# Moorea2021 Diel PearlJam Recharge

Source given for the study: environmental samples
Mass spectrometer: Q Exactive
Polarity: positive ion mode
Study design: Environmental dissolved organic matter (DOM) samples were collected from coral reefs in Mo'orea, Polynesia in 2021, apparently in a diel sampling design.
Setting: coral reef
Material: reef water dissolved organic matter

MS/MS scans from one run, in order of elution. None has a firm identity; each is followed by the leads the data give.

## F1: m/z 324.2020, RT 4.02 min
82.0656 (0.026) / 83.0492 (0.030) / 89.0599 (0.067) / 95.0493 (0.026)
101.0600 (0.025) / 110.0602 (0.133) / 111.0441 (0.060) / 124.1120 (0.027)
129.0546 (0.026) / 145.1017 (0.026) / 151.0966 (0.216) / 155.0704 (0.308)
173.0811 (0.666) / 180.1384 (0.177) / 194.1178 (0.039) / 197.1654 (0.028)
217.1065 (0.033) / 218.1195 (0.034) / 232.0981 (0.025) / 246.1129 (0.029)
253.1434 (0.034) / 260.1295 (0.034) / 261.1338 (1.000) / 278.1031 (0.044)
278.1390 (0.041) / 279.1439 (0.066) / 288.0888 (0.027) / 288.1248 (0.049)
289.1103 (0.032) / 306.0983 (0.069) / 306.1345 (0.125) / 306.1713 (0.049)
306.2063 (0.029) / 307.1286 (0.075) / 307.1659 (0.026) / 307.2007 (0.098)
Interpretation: Tentatively 6-[2-[2-(2-ethoxyethoxy)ethoxy]ethoxy]-6-oxohexanoic acid, CCOCCOCCOCCOC(=O)CCCCC(=O)O or a related isomer (C14H26O7, [M+NH4]+). Confidence 0.50.
Annotated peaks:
  89.0599 = C4H9O2+
  111.0441 = C6H7O2+
  151.0966 = C6H15O4+ loss of C8H15NO3
  155.0704 = C8H11O3+ loss of C6H19NO4
  173.0811 = C8H13O4+ loss of C6H17NO3
  180.1384 = C11H18NO+ loss of C3H12O6
  261.1338 = C12H21O6+ loss of C2H9NO
  279.1439 = C12H23O7+ loss of C2H7N

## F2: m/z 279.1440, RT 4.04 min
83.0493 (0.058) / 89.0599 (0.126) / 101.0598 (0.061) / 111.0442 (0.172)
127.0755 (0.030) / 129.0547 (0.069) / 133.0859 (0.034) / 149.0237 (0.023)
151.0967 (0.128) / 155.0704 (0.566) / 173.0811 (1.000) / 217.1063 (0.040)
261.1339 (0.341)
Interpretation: Tentatively O=C(CCCCC(=O)OCCOCCO)OCCO or a related isomer (C12H22O7, [M+H]+). Class: Fatty Acyls. Confidence 0.52.
Structure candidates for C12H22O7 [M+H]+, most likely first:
  O=C(CCCCC(=O)OCCOCCO)OCCO, p=27%
  6-[2-[2-(2-hydroxyethoxy)ethoxy]ethoxy]-6-oxohexanoic acid, O=C(O)CCCCC(=O)OCCOCCOCCO, p=3%
  none of these, p=70%
Annotated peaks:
  83.0493 = C5H7O+ loss of C7H16O6
  89.0599 = C4H9O2+ loss of C8H14O5
  101.0598 = C5H9O2+ loss of C7H14O5
  111.0442 = C6H7O2+ loss of C6H16O5
  129.0547 = C6H9O3+ loss of C6H14O4
  151.0967 = C6H15O4+ loss of C6H8O3
  173.0811 = C8H13O4+ loss of C4H10O3
  261.1339 = C12H21O6+ loss of H2O

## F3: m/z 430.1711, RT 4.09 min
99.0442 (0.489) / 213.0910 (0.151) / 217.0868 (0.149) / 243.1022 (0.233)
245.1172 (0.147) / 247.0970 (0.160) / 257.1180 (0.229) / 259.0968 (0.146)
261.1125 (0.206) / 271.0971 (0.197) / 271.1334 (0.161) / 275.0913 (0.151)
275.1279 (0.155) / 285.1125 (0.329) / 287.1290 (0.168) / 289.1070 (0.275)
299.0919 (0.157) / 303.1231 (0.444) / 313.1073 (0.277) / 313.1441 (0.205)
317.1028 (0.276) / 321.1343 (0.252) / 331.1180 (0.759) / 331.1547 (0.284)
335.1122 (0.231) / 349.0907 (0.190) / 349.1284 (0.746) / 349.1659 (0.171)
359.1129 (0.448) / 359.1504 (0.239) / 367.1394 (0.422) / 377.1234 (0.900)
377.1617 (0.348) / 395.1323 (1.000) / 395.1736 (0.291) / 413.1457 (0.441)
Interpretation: Likely formula C19H24O10 ([M+NH4]+, ion C19H28NO10+). Confidence 0.97.
Annotated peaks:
  99.0442 = C5H7O2+
  213.0910 = C14H13O2+
  217.0868 = C13H13O3+
  245.1172 = C15H17O3+ loss of C4H11NO7
  247.0970 = C14H15O4+ loss of C5H13NO6
  257.1180 = C16H17O3+ loss of C3H11NO7
  261.1125 = C15H17O4+ loss of C4H11NO6
  271.0971 = C16H15O4+ loss of C3H13NO6
  271.1334 = C17H19O3+ loss of C2H9NO7
  275.1279 = C16H19O4+ loss of C3H9NO6
  285.1125 = C17H17O4+ loss of C2H11NO6
  287.1290 = C17H19O4+ loss of C2H9NO6
  289.1070 = C16H17O5+ loss of C3H11NO5
  299.0919 = C17H15O5+ loss of C2H13NO5
  303.1231 = C17H19O5+ loss of C2H9NO5
  313.1073 = C18H17O5+ loss of CH11NO5
  317.1028 = C17H17O6+ loss of C2H11NO4
  321.1343 = C17H21O6+ loss of C2H7NO4
  331.1180 = C18H19O6+ loss of CH9NO4
  335.1122 = C17H19O7+ loss of C2H9NO3
  349.1284 = C18H21O7+ loss of CH7NO3
  359.1129 = C19H19O7+ loss of H9NO3
  367.1394 = C18H23O8+ loss of CH5NO2
  377.1234 = C19H21O8+ loss of 2 H2O + NH3
  413.1457 = C19H25O10+ loss of NH3

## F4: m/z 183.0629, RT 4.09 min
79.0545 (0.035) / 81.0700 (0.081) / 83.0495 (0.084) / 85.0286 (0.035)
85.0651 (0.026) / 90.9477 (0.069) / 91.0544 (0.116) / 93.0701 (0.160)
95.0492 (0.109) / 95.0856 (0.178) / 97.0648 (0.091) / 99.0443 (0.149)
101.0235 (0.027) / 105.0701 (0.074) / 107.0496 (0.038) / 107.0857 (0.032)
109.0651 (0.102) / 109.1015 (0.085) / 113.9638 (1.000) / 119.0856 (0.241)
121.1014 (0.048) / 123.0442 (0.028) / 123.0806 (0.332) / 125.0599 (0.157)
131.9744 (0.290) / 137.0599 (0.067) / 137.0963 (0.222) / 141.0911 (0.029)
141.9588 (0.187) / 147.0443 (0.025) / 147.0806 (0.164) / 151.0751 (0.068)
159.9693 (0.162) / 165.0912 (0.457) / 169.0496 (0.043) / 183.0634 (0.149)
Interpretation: Tentative composition C7H12NaO4+. This scan alone may not settle the call. Much of the strong signal is not assigned to this ion.

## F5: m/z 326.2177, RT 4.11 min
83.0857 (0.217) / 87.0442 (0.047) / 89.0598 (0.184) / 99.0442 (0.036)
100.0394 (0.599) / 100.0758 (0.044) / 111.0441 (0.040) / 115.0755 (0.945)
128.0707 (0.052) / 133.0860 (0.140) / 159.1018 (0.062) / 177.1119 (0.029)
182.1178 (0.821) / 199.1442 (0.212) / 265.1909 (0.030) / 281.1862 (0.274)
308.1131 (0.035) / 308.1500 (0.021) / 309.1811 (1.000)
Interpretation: Ion formula C14H32NO7+; adduct and structure open.

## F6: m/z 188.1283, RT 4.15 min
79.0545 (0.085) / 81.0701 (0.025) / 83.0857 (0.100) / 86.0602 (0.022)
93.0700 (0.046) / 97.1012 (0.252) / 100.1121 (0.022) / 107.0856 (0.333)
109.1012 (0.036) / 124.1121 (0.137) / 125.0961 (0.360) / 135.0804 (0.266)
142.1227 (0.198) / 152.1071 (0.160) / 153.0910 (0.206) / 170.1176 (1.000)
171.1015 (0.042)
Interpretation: [M+H]+ of C9H17NO3; best candidate, uncertain: 9-amino-9-oxononanoic acid, NC(=O)CCCCCCCC(=O)O. Class: Fatty Acyls. Confidence 0.53.
Structure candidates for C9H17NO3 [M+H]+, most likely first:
  9-amino-9-oxononanoic acid, NC(=O)CCCCCCCC(=O)O, p=53%
  8-amino-7-oxononanoic acid, CC(N)C(=O)CCCCCC(=O)O, p=7%
  8-amino-2-methyl-8-oxooctanoic acid, CC(CCCCCC(N)=O)C(=O)O, p=5%
  none of these, p=35%
Annotated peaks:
  79.0545 = C6H7+ loss of C3H11NO3
  83.0857 = C6H11+ loss of C3H7NO3
  93.0700 = C7H9+ loss of C2H9NO3
  97.1012 = C7H13+ loss of C2H5NO3
  107.0856 = C8H11+ loss of CH7NO3
  124.1121 = C8H14N+ loss of CH2O2 + H2O
  125.0961 = C8H13O+ loss of CH5NO2
  135.0804 = C9H11O+ loss of 2 H2O + NH3
  142.1227 = C8H16NO+ loss of CH2O2
  152.1071 = C9H14NO+ loss of 2 H2O
  153.0910 = C9H13O2+ loss of H2O + NH3
  170.1176 = C9H16NO2+ loss of H2O
  171.1015 = C9H15O3+ loss of NH3

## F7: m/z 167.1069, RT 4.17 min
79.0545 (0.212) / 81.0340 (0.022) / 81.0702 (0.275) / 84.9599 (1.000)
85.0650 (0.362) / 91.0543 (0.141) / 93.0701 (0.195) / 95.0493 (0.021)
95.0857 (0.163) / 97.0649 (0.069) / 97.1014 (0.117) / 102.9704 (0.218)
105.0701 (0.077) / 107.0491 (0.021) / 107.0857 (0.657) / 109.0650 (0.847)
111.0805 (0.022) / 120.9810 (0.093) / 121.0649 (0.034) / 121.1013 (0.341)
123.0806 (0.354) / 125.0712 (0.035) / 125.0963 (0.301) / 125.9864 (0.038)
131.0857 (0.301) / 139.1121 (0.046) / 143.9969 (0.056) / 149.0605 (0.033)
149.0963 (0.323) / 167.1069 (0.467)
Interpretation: Ion formula C10H15O2+; adduct and structure open. May be an in-source fragment. Confidence 1.00.
Annotated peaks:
  79.0545 = C6H7+ loss of C4H8O2
  81.0702 = C6H9+ loss of C4H6O2
  85.0650 = C5H9O+ loss of C5H6O
  91.0543 = C7H7+ loss of C3H8O2
  93.0701 = C7H9+ loss of C3H6O2
  95.0857 = C7H11+ loss of C3H4O2
  97.0649 = C6H9O+ loss of C4H6O
  97.1014 = C7H13+ loss of C3H2O2
  105.0701 = C8H9+ loss of C2H6O2
  107.0857 = C8H11+ loss of C2H4O2
  109.0650 = C7H9O+ loss of C3H6O
  121.1013 = C9H13+ loss of CH2O2
  123.0806 = C8H11O+ loss of C2H4O
  125.0963 = C8H13O+ loss of C2H2O
  131.0857 = C10H11+ loss of 2 H2O
  139.1121 = C9H15O+ loss of CO
  149.0963 = C10H13O+ loss of H2O
  167.1069 = C10H15O2+ (precursor)

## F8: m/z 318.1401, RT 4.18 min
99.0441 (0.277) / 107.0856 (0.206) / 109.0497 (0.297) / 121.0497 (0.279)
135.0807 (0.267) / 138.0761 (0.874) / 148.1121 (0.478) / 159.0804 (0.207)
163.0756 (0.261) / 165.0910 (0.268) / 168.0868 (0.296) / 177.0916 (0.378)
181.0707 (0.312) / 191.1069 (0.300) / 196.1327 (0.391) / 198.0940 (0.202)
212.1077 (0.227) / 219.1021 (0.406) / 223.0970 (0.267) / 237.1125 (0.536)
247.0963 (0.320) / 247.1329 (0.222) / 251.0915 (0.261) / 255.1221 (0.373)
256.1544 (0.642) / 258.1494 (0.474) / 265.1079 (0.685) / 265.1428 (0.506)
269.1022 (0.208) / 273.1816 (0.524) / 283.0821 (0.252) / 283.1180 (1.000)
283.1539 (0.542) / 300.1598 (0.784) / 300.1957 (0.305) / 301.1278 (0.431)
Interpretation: Neutral losses: C6H12O6 to 138.0761. Fragments with one fitting formula: 121.0497 C4H9O4+, 109.0497 C3H9O4+, 107.0856 C8H11+, 99.0441 C5H7O2+. No formula scored well. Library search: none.

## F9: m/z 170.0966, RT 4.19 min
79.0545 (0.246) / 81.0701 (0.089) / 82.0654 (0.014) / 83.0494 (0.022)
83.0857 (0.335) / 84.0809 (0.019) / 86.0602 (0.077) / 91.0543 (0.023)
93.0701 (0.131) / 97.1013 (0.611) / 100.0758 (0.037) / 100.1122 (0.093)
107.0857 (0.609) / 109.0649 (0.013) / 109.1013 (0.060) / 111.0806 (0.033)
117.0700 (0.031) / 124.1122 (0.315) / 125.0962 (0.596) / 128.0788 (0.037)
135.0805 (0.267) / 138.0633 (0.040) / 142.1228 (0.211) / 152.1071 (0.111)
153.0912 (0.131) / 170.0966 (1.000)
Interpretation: Fragments with one fitting formula: 117.0700 C9H9+. No formula scored well. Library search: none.

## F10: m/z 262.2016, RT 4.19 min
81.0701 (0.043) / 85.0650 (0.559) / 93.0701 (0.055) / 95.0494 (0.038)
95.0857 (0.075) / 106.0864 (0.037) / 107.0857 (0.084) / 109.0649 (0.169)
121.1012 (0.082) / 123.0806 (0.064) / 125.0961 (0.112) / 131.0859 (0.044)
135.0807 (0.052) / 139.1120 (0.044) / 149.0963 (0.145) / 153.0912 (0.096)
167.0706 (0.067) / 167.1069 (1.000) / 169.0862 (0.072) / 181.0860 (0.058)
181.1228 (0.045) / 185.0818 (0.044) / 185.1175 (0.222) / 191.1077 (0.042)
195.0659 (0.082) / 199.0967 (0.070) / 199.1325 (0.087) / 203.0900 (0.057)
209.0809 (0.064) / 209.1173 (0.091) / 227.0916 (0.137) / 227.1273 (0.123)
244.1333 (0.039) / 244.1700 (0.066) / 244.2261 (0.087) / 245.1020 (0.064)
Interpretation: Likely formula C13H24O4 ([M+NH4]+, ion C13H28NO4+). Confidence 0.79.
Annotated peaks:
  81.0701 = C6H9+ loss of C7H19NO4
  85.0650 = C5H9O+ loss of C8H19NO3
  93.0701 = C7H9+ loss of C6H19NO4
  95.0857 = C7H11+ loss of C6H17NO4
  107.0857 = C8H11+ loss of C5H17NO4
  109.0649 = C7H9O+ loss of C6H19NO3
  121.1012 = C9H13+ loss of C4H15NO4
  123.0806 = C8H11O+ loss of C5H17NO3
  125.0961 = C8H13O+ loss of C5H15NO3
  131.0859 = C10H11+ loss of C3H17NO4
  135.0807 = C9H11O+ loss of C4H17NO3
  139.1120 = C9H15O+ loss of C4H13NO3
  149.0963 = C10H13O+ loss of C3H15NO3
  167.1069 = C10H15O2+ loss of C3H13NO2
  181.1228 = C11H17O2+ loss of C2H11NO2
  185.1175 = C10H17O3+ loss of C3H11NO
  199.1325 = C11H19O3+ loss of C2H9NO

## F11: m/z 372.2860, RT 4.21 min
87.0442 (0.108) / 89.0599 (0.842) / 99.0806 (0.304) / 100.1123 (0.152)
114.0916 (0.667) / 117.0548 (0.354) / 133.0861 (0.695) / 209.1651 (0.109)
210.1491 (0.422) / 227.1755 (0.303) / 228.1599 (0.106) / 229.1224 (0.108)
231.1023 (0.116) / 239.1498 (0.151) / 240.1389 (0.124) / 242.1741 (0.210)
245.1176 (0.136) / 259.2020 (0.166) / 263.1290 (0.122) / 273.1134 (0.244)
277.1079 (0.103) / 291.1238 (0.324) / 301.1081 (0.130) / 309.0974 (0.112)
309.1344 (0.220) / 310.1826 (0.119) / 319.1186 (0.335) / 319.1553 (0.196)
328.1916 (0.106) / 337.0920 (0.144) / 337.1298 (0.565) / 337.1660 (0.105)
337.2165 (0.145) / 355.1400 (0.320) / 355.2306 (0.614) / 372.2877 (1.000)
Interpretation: Ion formula C19H38N3O4+; adduct and structure open. This scan alone may not settle the call.

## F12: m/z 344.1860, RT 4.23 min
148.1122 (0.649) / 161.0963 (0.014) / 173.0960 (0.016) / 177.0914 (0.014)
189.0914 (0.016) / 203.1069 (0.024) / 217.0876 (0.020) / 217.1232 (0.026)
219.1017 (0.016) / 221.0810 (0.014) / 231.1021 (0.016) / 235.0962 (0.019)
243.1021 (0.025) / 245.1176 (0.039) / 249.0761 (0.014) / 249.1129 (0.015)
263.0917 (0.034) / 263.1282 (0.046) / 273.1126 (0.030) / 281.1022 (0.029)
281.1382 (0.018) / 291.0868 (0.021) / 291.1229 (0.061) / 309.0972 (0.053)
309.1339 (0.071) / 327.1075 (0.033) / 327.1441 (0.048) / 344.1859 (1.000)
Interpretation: Tentative composition C20H26NO4+. Confidence 0.85.
Annotated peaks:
  148.1122 = C10H14N+ loss of C10H12O4
  217.1232 = C14H17O2+ loss of C6H9NO2
  245.1176 = C15H17O3+ loss of C5H9NO
  263.1282 = C15H19O4+ loss of C5H7N
  273.1126 = C16H17O4+ loss of C4H9N
  344.1859 = C20H26NO4+ (precursor)

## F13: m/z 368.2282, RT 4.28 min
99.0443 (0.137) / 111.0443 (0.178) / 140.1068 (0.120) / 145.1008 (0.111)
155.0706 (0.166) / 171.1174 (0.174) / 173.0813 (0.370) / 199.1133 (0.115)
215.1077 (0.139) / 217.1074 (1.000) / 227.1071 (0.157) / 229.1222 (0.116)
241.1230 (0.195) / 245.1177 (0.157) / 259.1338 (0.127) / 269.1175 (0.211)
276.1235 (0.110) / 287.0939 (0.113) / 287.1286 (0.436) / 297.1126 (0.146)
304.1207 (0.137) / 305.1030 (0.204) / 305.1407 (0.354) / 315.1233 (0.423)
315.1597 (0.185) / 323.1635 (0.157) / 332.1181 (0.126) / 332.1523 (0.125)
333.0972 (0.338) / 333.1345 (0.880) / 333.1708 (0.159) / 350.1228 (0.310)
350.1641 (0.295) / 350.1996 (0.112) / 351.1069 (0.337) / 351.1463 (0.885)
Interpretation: Likely formula C16H30O8 ([M+NH4]+, ion C16H34NO8+). Much of the strong signal is not assigned to this ion.

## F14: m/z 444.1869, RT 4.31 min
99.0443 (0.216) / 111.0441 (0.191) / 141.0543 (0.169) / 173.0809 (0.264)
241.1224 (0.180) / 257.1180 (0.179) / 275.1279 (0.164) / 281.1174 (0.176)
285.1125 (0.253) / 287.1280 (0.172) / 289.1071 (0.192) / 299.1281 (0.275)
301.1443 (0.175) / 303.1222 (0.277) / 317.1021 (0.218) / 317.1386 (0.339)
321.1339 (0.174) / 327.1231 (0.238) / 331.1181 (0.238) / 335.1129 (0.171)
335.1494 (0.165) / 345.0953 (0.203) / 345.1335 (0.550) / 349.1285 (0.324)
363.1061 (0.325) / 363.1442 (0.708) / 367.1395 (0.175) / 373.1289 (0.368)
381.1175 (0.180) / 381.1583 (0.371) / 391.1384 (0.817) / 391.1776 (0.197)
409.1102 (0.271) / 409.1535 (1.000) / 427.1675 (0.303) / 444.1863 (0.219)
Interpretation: Likely formula C20H26O10 ([M+NH4]+, ion C20H30NO10+). Confidence 0.94.
Annotated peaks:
  99.0443 = C5H7O2+
  111.0441 = C6H7O2+
  141.0543 = C7H9O3+
  173.0809 = C8H13O4+
  241.1224 = C16H17O2+
  275.1279 = C16H19O4+ loss of C4H11NO6
  281.1174 = C18H17O3+ loss of C2H13NO7
  285.1125 = C17H17O4+ loss of C3H13NO6
  287.1280 = C17H19O4+ loss of C3H11NO6
  299.1281 = C18H19O4+ loss of C2H11NO6
  301.1443 = C18H21O4+ loss of C2H9NO6
  303.1222 = C17H19O5+ loss of C3H11NO5
  317.1021 = C17H17O6+ loss of C3H13NO4
  317.1386 = C18H21O5+ loss of C2H9NO5
  321.1339 = C17H21O6+ loss of C3H9NO4
  327.1231 = C19H19O5+ loss of CH11NO5
  331.1181 = C18H19O6+ loss of C2H11NO4
  335.1129 = C17H19O7+ loss of C3H11NO3
  335.1494 = C18H23O6+ loss of C2H7NO4
  345.1335 = C19H21O6+ loss of CH9NO4
  349.1285 = C18H21O7+ loss of C2H9NO3
  363.1442 = C19H23O7+ loss of CH7NO3
  367.1395 = C18H23O8+ loss of C2H7NO2
  373.1289 = C20H21O7+ loss of H9NO3
  381.1175 = C18H21O9+ loss of C2H9NO
  391.1384 = C20H23O8+ loss of 2 H2O + NH3
  444.1863 = C20H30NO10+ (precursor)

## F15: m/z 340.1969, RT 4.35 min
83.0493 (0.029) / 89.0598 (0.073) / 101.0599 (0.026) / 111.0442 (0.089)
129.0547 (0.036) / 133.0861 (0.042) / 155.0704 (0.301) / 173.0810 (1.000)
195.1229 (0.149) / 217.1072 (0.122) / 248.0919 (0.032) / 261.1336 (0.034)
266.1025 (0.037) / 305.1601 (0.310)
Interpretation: Tentatively O=C(O)CCCCC(=O)OCCOCCOCCOCCO or a related isomer (C14H26O8, [M+NH4]+). Confidence 0.52.
Structure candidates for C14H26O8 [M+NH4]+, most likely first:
  O=C(O)CCCCC(=O)OCCOCCOCCOCCO, p=27%
  bis[2-(2-hydroxyethoxy)ethyl] hexanedioate, O=C(CCCCC(=O)OCCOCCO)OCCOCCO, p=6%
  none of these, p=67%
Annotated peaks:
  89.0598 = C4H9O2+
  111.0442 = C6H7O2+
  133.0861 = C6H13O3+
  155.0704 = C8H11O3+ loss of C6H19NO5
  173.0810 = C8H13O4+ loss of C6H17NO4
  195.1229 = C8H19O5+ loss of C6H11NO3
  305.1601 = C14H25O7+ loss of H2O + NH3
